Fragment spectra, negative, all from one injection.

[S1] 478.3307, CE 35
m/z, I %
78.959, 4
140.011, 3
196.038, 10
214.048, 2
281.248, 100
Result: Probably LPE O-19:1, C24H50NO6P, as [M-H]-. (p = 0.84). tR 675 s.
Peak formulas, by exact mass: 281.248 C18H33O2-; 196.038 C5H11NO5P-

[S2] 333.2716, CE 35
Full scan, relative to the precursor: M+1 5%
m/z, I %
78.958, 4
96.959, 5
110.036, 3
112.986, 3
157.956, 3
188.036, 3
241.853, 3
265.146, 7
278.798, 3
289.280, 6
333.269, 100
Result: Ion formula probably C22H35O2-. What was isolated is the M+2 isotope of that ion. tR 682 s.

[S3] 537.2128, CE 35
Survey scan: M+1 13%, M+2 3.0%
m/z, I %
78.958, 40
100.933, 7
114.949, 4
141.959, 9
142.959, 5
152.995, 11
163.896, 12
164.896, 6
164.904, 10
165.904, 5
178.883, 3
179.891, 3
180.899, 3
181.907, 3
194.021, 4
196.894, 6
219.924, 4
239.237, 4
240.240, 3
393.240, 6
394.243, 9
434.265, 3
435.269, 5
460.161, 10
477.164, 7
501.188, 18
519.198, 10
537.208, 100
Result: Mass differences fit H2O to 519.198, 2 H2O to 501.188. tR 687 s.

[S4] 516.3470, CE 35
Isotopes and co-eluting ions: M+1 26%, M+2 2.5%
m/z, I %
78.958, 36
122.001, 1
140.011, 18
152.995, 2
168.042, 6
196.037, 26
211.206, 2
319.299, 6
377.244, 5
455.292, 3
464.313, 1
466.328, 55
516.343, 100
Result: Probably LPE O-22:3, C27H52NO6P, as [M-H]-. (p = 0.77). tR 691 s.
Peak formulas, by exact mass: 516.343 precursor; 466.328 C23H49NO6P- loss of C4H2; 455.292 C25H44O5P- loss of C2H7NO; 377.244 C19H38O5P-; 319.299 C22H39O-; 196.037 C5H11NO5P-; 168.042 C4H11NO4P-; 152.995 C3H6O5P-; 140.011 C2H7NO4P-; 78.958 O3P-

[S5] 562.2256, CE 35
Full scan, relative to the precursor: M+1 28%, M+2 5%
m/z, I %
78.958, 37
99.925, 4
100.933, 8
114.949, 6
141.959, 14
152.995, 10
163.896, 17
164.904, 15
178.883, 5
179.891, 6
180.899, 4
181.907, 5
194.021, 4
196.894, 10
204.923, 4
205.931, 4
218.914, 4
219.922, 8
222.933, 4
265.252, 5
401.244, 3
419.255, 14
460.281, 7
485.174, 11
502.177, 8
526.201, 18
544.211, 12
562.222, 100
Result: Mass differences fit H2O to 544.211, 2 H2O to 526.201. tR 697 s.

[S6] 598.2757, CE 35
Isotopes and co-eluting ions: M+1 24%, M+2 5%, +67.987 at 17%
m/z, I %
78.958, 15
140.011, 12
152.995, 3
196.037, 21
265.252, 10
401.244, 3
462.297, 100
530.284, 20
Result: Tentative formulas, best first: C24H45N3O12P- (96% of fragment height). tR 701 s.

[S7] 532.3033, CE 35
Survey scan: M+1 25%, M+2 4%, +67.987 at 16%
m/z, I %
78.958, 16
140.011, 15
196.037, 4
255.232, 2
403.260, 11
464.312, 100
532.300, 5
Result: Ion formula probably C24H48NNaO8P-. Another ion of the same compound would help confirm this. (p = 0.63). tR 712 s.
Peak formulas, by exact mass: 532.300 precursor; 464.312 C23H47NO6P- loss of CHNaO2; 403.260 C21H40O5P-; 78.958 O3P-

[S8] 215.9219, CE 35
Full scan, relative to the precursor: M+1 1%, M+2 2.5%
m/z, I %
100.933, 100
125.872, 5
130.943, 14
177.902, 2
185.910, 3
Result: Reads as inorganic or metal-containing ion. (p = 0.80). tR 717 s.

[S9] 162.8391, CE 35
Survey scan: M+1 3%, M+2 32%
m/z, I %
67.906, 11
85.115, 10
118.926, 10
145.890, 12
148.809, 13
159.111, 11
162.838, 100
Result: Reads as inorganic or metal-containing ion. (p = 0.65). tR 839 s.

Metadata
Sample origin: Homo sapiens
MS platform: Thermo Fusion Tribrid Orbitrap
Clinical group: non-IBD control
Material: colon biopsy
Treatment: none (non-IBD control)
Sample: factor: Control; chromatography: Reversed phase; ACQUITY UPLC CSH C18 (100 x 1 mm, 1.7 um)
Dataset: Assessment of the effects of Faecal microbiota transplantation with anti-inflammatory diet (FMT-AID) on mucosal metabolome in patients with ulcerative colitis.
